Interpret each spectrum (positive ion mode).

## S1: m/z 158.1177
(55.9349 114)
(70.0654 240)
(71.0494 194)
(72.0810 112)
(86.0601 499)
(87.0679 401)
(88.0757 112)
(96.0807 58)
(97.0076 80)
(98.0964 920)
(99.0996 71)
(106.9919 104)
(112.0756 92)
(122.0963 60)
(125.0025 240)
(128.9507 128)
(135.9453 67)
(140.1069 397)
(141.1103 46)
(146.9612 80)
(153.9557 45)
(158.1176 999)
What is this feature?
C8H16NO2+; most likely C8H15NO2 as [M+H]+. No structure assigned. Estimated probability 0.76. Observed at 48 s.
Peak formulas, by exact mass: 70.0654 = C4H8N+ (loss of C4H8O2) | 71.0494 = C4H7O+ (loss of C4H9NO) | 72.0810 = C4H10N+ (loss of C4H6O2) | 86.0601 = C4H8NO+ (loss of C4H8O) | 88.0757 = C4H10NO+ (loss of C4H6O) | 96.0807 = C6H10N+ (loss of C2H6O2) | 98.0964 = C6H12N+ (loss of C2H4O2) | 112.0756 = C6H10NO+ (loss of C2H6O) | 122.0963 = C8H12N+ (loss of 2 H2O) | 140.1069 = C8H14NO+ (loss of H2O) | 158.1176 = precursor

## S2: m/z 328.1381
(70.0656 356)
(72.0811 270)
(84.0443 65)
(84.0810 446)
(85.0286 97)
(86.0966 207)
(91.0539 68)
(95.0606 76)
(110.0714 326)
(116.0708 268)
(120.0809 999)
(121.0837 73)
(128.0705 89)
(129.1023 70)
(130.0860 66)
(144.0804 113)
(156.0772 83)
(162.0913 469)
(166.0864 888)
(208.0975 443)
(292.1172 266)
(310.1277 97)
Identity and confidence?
C15H22NO7+; most likely C15H21NO7 as [M+H]+. No structure assigned. Estimated probability 0.76. Observed at 53 s.
Peak formulas, by exact mass: 70.0656 = C4H8N+ | 72.0811 = C4H10N+ | 84.0443 = C4H6NO+ | 84.0810 = C5H10N+ | 85.0286 = C4H5O2+ | 86.0966 = C5H12N+ | 91.0539 = C7H7+ | 116.0708 = C5H10NO2+ | 120.0809 = C8H10N+ | 128.0705 = C6H10NO2+ | 130.0860 = C6H12NO2+ | 144.0804 = C10H10N+ | 162.0913 = C10H12NO+ | 166.0864 = C9H12NO2+ | 208.0975 = C11H14NO3+ | 292.1172 = C15H18NO5+ (loss of 2 H2O) | 310.1277 = C15H20NO6+ (loss of H2O)

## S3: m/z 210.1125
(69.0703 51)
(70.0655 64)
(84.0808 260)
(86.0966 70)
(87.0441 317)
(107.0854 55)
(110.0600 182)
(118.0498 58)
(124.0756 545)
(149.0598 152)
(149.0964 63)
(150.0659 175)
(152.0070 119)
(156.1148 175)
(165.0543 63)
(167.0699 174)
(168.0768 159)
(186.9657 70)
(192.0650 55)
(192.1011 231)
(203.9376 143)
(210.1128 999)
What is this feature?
C11H16NO3+; most likely C11H15NO3 as [M+H]+. No structure assigned. Estimated probability 0.81. Observed at 51 s.
Peak formulas, by exact mass: 69.0703 = C5H9+ | 70.0655 = C4H8N+ | 84.0808 = C5H10N+ | 86.0966 = C5H12N+ | 87.0441 = C4H7O2+ | 107.0854 = C8H11+ | 110.0600 = C6H8NO+ | 118.0498 = C4H8NO3+ (loss of C7H8) | 124.0756 = C7H10NO+ (loss of C4H6O2) | 149.0598 = C9H9O2+ (loss of C2H7NO) | 149.0964 = C10H13O+ (loss of CH3NO2) | 165.0543 = C9H9O3+ (loss of C2H7N) | 167.0699 = C9H11O3+ (loss of C2H5N) | 192.1011 = C11H14NO2+ (loss of H2O) | 210.1128 = precursor

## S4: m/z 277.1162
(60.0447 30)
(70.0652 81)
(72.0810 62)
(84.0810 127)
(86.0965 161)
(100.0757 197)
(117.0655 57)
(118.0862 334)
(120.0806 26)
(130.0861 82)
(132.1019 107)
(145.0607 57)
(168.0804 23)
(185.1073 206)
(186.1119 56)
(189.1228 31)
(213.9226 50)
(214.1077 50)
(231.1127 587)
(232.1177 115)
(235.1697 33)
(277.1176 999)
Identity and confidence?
Best ion formula, uncertain: C14H17N2O4+. Estimated probability 0.50. Observed at 48 s.
Peak formulas, by exact mass: 60.0447 = C2H6NO+ | 70.0652 = C4H8N+ | 72.0810 = C4H10N+ | 84.0810 = C5H10N+ | 86.0965 = C5H12N+ | 100.0757 = C5H10NO+ | 117.0655 = C4H9N2O2+ | 118.0862 = C5H12NO2+ | 120.0806 = C8H10N+ | 130.0861 = C6H12NO2+ | 145.0607 = C5H9N2O3+ | 185.1073 = C12H13N2+ (loss of C2H4O4) | 231.1127 = C13H15N2O2+ (loss of CH2O2) | 277.1176 = precursor

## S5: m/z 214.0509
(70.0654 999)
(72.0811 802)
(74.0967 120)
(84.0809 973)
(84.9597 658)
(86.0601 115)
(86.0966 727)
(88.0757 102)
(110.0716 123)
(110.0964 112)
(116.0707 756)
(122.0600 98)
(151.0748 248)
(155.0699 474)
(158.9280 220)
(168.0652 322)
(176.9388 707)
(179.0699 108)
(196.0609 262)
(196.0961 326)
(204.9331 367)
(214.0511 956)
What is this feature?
[M+Na]+ of C7H13NO3S; best candidate, uncertain: 3-(2-acetamidoethylsulfanyl)propanoic acid, CC(=O)NCCSCCC(=O)O. Another ion of the same compound would help confirm this. Estimated probability 0.60. Observed at 46 s.
Peak formulas, by exact mass: 70.0654 = C4H8N+ | 72.0811 = C4H10N+ | 74.0967 = C4H12N+ | 84.0809 = C5H10N+ | 86.0601 = C4H8NO+ | 86.0966 = C5H12N+ | 88.0757 = C4H10NO+ | 110.0964 = C7H12N+ | 116.0707 = C5H10NO2+ (loss of C2H3NaOS) | 122.0600 = C7H8NO+ (loss of H5NaO2S) | 214.0511 = precursor

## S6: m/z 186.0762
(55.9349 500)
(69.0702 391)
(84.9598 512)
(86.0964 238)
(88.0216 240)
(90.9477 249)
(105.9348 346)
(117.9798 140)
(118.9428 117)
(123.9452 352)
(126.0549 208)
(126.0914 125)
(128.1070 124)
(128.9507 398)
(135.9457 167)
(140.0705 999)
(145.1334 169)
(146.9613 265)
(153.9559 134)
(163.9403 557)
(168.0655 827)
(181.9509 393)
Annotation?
C8H12NO4+; most likely C8H11NO4 as [M+H]+. No structure assigned. Much of the strong signal is not assigned to this ion. Observed at 47 s.

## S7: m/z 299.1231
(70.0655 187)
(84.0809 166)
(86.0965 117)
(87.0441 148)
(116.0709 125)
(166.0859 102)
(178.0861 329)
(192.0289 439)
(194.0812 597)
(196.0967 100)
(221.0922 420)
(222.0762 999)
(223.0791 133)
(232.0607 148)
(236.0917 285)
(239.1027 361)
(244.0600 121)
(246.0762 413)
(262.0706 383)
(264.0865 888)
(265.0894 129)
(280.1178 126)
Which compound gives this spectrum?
Best ion formula, uncertain: C13H19N2O6+. Estimated probability 0.74. Observed at 45 s.
Peak formulas, by exact mass: 70.0655 = C4H8N+ | 84.0809 = C5H10N+ | 86.0965 = C5H12N+ | 87.0441 = C4H7O2+ | 116.0709 = C5H10NO2+ | 166.0859 = C9H12NO2+ | 178.0861 = C10H12NO2+ | 194.0812 = C10H12NO3+ | 196.0967 = C10H14NO3+ | 221.0922 = C11H13N2O3+ (loss of C2H6O3) | 222.0762 = C11H12NO4+ (loss of C2H7NO2) | 232.0607 = C12H10NO4+ (loss of CH9NO2) | 236.0917 = C12H14NO4+ (loss of CH5NO2) | 239.1027 = C11H15N2O4+ (loss of C2H4O2) | 246.0762 = C13H12NO4+ (loss of 2 H2O + NH3) | 264.0865 = C13H14NO5+ (loss of H2O + NH3)
Ranked candidates for C13H15NO6 [M+NH4]+: O=C(O)CCc1cc(O)c2n(c1=O)C(C(=O)O)CCC2, p=0.16 | other, p=0.84

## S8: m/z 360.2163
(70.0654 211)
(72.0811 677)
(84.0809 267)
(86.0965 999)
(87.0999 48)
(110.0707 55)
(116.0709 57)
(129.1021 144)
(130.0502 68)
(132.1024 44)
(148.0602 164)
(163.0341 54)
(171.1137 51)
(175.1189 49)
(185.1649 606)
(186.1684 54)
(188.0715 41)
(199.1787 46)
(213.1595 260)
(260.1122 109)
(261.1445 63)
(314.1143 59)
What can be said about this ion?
Small ions: 130.0502 C5H8NO3+, 116.0709 C5H10NO2+, 110.0707 C5H8N3+, 86.0965 C5H12N+, 84.0809 C5H10N+, 72.0811 C4H10N+, 70.0654 C4H8N+. Formula: undetermined. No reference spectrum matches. Observed at 47 s.

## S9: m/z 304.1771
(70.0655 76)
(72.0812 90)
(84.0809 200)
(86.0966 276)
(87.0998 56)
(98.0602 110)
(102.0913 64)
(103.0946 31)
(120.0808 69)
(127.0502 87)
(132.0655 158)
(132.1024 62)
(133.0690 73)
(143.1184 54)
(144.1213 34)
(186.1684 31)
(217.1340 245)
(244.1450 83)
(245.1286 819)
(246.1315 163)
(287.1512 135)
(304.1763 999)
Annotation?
[M+H]+ of C15H21N5O2; probably N=C(N)NCCCC1NC(=O)C(Cc2ccccc2)NC1=O or a near isomer. Likely class: Carboxylic acids and derivatives. Estimated probability 0.72. Observed at 47 s.
Peak formulas, by exact mass: 70.0655 = C4H8N+ | 72.0812 = C4H10N+ | 84.0809 = C5H10N+ | 86.0966 = C5H12N+ | 98.0602 = C5H8NO+ | 102.0913 = C5H12NO+ | 120.0808 = C8H10N+ | 127.0502 = C5H7N2O2+ | 132.1024 = C6H14NO2+ | 143.1184 = C7H15N2O+ | 217.1340 = C13H17N2O+ (loss of C2H5N3O) | 244.1450 = C14H18N3O+ (loss of CH4N2O) | 245.1286 = C14H17N2O2+ (loss of CH5N3) | 287.1512 = C15H19N4O2+ (loss of NH3) | 304.1763 = precursor
Ranked candidates for C15H21N5O2 [M+H]+: N=C(N)NCCCC1NC(=O)C(Cc2ccccc2)NC1=O, p=0.72 | other, p=0.28

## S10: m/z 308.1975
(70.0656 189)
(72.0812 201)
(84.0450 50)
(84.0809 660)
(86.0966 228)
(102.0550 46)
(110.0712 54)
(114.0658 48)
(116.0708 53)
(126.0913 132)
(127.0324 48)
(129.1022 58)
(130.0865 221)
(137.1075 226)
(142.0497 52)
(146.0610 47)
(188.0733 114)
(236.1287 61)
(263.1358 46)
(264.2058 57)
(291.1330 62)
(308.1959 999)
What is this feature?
Best ion formula, uncertain: C16H26N3O3+. A better scan would help confirm this. Estimated probability 0.60. Observed at 48 s.
Peak formulas, by exact mass: 70.0656 = C4H8N+ | 72.0812 = C4H10N+ | 84.0450 = C4H6NO+ | 84.0809 = C5H10N+ | 86.0966 = C5H12N+ | 102.0550 = C4H8NO2+ | 110.0712 = C5H8N3+ | 114.0658 = C4H8N3O+ | 116.0708 = C5H10NO2+ | 126.0913 = C7H12NO+ | 129.1022 = C6H13N2O+ | 130.0865 = C6H12NO2+ | 137.1075 = C8H13N2+ | 142.0497 = C6H8NO3+ | 146.0610 = C9H8NO+ | 236.1287 = C13H18NO3+ (loss of C3H8N2) | 264.2058 = C15H26N3O+ (loss of CO2) | 308.1959 = precursor

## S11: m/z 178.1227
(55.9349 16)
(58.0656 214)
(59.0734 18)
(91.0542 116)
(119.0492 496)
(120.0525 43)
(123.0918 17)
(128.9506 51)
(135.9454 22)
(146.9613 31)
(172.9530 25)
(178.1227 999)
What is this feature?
Likely trimethyl(phenacyl)azanium, C[N+](C)(C)CC(=O)c1ccccc1 (C11H16NO, [M]+). A better scan would help confirm this. Estimated probability 0.72. Observed at 49 s.
Peak formulas, by exact mass: 58.0656 = C3H8N+ dimethyliminium | 91.0542 = C7H7+ (loss of C4H9NO) | 119.0492 = C8H7O+ (piece *CC(=O)c1ccccc1) | 178.1227 = precursor
Ranked candidates for C11H16NO [M]+: trimethyl(phenacyl)azanium, C[N+](C)(C)CC(=O)c1ccccc1, p=0.72 | other, p=0.28

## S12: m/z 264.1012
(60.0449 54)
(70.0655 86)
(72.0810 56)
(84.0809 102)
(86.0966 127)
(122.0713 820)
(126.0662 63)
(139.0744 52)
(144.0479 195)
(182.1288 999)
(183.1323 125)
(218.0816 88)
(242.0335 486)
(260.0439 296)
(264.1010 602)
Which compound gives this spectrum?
Small ions: 86.0966 C5H12N+, 84.0809 C5H10N+, 72.0810 C4H10N+, 70.0655 C4H8N+, 60.0449 C2H6NO+. Formula: undetermined. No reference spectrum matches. Observed at 44 s.

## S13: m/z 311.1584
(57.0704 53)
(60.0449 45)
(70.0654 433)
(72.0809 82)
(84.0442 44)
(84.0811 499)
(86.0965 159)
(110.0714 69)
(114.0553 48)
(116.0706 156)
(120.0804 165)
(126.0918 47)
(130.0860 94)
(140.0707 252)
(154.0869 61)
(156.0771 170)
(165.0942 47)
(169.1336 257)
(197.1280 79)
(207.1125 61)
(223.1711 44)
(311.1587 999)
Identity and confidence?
Best ion formula, uncertain: C15H23N2O5+. Estimated probability 0.74. Observed at 52 s.
Peak formulas, by exact mass: 57.0704 = C4H9+ | 60.0449 = C2H6NO+ | 70.0654 = C4H8N+ | 72.0809 = C4H10N+ | 84.0442 = C4H6NO+ | 84.0811 = C5H10N+ | 86.0965 = C5H12N+ | 114.0553 = C5H8NO2+ | 116.0706 = C5H10NO2+ | 120.0804 = C8H10N+ | 126.0918 = C7H12NO+ | 130.0860 = C6H12NO2+ | 140.0707 = C7H10NO2+ | 154.0869 = C8H12NO2+ | 169.1336 = C9H17N2O+ | 197.1280 = C10H17N2O2+ | 207.1125 = C11H15N2O2+ | 311.1587 = precursor

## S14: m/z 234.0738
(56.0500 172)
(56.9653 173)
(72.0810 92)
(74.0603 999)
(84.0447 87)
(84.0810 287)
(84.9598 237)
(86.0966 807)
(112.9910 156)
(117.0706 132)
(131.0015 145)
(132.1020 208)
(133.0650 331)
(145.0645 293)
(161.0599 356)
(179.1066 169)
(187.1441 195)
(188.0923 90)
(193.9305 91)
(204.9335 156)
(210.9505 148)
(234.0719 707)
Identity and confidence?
Small ions: 84.0810 C5H10N+, 84.0447 C4H6NO+, 74.0603 C3H8NO+, 72.0810 C4H10N+, 56.0500 C3H6N+. Formula: undetermined. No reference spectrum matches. Observed at 48 s.

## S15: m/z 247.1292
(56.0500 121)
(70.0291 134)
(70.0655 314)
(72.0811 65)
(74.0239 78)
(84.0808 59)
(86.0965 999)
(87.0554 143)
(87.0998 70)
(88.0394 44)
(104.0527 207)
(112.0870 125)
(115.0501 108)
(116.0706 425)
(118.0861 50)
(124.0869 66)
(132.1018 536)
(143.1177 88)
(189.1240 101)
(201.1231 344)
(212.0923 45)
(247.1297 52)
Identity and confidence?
C10H19N2O5+; most likely C10H18N2O5 as [M+H]+. No structure assigned. Estimated probability 0.95. Observed at 46 s.
Peak formulas, by exact mass: 56.0500 = C3H6N+ | 70.0291 = C3H4NO+ | 70.0655 = C4H8N+ | 72.0811 = C4H10N+ | 74.0239 = C2H4NO2+ | 84.0808 = C5H10N+ | 86.0965 = C5H12N+ | 87.0554 = C3H7N2O+ | 88.0394 = C3H6NO2+ | 115.0501 = C4H7N2O2+ | 116.0706 = C5H10NO2+ | 118.0861 = C5H12NO2+ | 132.1018 = C6H14NO2+ | 143.1177 = C7H15N2O+ | 189.1240 = C8H17N2O3+ (loss of C2H2O2) | 201.1231 = C9H17N2O3+ (loss of CH2O2) | 212.0923 = C10H14NO4+ (loss of H2O + NH3) | 247.1297 = precursor
Ranked candidates for C10H18N2O5 [M+H]+: Asp-Ile, CCC(C)C(NC(=O)C(N)CC(=O)O)C(=O)O, p=0.30 | aspartylleucine, CC(C)CC(NC(=O)C(N)CC(=O)O)C(=O)O, p=0.18 | other, p=0.52

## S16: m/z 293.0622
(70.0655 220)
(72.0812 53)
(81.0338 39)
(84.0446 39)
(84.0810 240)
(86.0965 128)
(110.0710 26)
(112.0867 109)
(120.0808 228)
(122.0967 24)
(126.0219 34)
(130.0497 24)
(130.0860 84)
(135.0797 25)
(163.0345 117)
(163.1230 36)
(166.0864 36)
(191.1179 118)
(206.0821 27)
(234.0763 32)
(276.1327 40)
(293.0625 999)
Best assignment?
Small ions: 130.0497 C5H8NO3+, 86.0965 C5H12N+, 84.0810 C5H10N+, 84.0446 C4H6NO+, 81.0338 C5H5O+, 72.0812 C4H10N+, 70.0655 C4H8N+. Formula: undetermined. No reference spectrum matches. Observed at 51 s.

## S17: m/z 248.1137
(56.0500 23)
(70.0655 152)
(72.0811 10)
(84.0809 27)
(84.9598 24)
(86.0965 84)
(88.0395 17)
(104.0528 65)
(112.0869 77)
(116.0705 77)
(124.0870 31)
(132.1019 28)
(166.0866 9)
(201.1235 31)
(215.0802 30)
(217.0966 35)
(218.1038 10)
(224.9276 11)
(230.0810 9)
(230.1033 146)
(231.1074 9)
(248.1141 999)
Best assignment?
Best ion formula, uncertain: C10H18NO6+. A better scan would help confirm this. Estimated probability 0.75. Observed at 50 s.
Peak formulas, by exact mass: 56.0500 = C3H6N+ | 70.0655 = C4H8N+ | 72.0811 = C4H10N+ | 84.0809 = C5H10N+ | 86.0965 = C5H12N+ | 88.0395 = C3H6NO2+ | 116.0705 = C5H10NO2+ | 132.1019 = C6H14NO2+ | 166.0866 = C9H12NO2+ (loss of CH6O4) | 215.0802 = C9H13NO5+• | 218.1038 = C9H16NO5+ (loss of CH2O) | 230.1033 = C10H16NO5+ (loss of H2O) | 248.1141 = precursor
Ranked candidates for C10H17NO6 [M+H]+: O=C(O)C1CCCN1C1OCC(O)C(O)C1O, p=0.08 | O=C(O)C1CCCN1C1OC(CO)C(O)C1O (in silico), p=0.05 | O=C(OC1C(CO)OC(O)C1O)C1CCCN1, p=0.04 | other, p=0.83

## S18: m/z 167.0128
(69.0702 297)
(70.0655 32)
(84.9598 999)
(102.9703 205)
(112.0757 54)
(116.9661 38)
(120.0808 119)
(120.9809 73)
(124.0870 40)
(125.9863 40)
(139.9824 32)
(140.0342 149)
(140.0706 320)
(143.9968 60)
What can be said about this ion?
Probably not a sample metabolite as such: calcium adduct ion, CaC5H7N2O2+. Estimated probability 0.86. Observed at 46 s.

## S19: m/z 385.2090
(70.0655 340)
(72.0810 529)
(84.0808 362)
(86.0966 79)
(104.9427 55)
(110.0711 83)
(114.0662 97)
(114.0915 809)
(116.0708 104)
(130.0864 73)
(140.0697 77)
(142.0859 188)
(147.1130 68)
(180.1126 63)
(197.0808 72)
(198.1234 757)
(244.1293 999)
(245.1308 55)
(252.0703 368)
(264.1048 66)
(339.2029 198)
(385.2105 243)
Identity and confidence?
Neutral losses: CH2O2 to 339.2029. Small ions: 116.0708 C5H10NO2+, 86.0966 C5H12N+, 84.0808 C5H10N+, 72.0810 C4H10N+, 70.0655 C4H8N+. Tentative formulas, best first: C17H29N4O6+ (91% of fragment height). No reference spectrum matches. Observed at 44 s.

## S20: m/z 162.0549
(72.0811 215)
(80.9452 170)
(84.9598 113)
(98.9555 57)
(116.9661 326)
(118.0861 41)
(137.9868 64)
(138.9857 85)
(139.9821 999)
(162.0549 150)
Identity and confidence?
Composition C9H8NO2+; not identified further. A better scan would help confirm this. Much of the strong signal is not assigned to this ion. Observed at 43 s.

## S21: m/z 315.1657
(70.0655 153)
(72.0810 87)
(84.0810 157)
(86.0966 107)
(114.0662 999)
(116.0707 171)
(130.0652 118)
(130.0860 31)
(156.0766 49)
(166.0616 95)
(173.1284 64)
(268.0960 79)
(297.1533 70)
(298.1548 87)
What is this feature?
Tentative formulas, best first: C13H23N4O5+ (83% of fragment height). If right, neutral C13H22N4O5, [M+H]+. If C13H23N4O5+: fragment formulas: 173.1284 C8H17N2O2+, 166.0616 C7H8N3O2+, 156.0766 C6H10N3O2+, 130.0652 C9H8N+, 114.0662 C4H8N3O+, 86.0966 C5H12N+, 84.0810 C5H10N+, 72.0810 C4H10N+, 70.0655 C4H8N+. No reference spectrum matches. Observed at 43 s.

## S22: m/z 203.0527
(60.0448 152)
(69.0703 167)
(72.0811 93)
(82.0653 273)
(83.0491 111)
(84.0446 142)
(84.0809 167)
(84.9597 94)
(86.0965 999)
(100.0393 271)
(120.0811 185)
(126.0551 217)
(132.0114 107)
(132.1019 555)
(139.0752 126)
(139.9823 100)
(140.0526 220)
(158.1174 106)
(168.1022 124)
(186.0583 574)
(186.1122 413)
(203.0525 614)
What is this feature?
Small ions: 100.0393 C4H6NO2+, 84.0446 C4H6NO+, 82.0653 C5H8N+, 60.0448 C2H6NO+. Formula: undetermined. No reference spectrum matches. Observed at 45 s.

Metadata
Sample origin: Mus musculus
Instrument: Q Exactive
Preparation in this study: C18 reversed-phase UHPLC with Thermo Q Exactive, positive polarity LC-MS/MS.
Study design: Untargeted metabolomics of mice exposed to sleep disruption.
Treatment: sleep disruption (group not specified)
Method: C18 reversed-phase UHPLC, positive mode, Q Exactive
Strain: C57BL/6N
Title: ONR MouseStudy
